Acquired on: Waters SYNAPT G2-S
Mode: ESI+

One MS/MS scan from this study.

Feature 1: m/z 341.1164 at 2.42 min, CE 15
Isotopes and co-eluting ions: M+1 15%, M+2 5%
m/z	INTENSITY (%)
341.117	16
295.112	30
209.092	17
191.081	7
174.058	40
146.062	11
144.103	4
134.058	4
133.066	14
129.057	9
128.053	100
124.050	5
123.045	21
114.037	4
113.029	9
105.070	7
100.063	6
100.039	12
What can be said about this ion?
Ion formula probably C15H21N2O5S+. (p = 0.69).
Structure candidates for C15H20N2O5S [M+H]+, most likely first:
- 0.10 CC1(C)SC(CNC(=O)COc2cccc(O)c2)NC1C(=O)O (in silico)
- 0.07 CC1(C)SC(CNC(=O)COc2ccccc2O)NC1C(=O)O (in silico)
- 0.83 none of these
Annotated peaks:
- m/z 341.117 precursor
- m/z 295.112 C14H19N2O3S+
- m/z 209.092 C10H13N2O3+
- m/z 191.081 C10H11N2O2+
- m/z 174.058 C7H12NO2S+
- m/z 146.062 C6H12NOS+
- m/z 144.103 C7H14NO2+
- m/z 133.066 C9H9O+
- m/z 128.053 C6H10NS+
- m/z 123.045 C7H7O2+
- m/z 114.037 C5H8NS+
- m/z 105.070 C8H9+
- m/z 100.039 C4H6NO2+
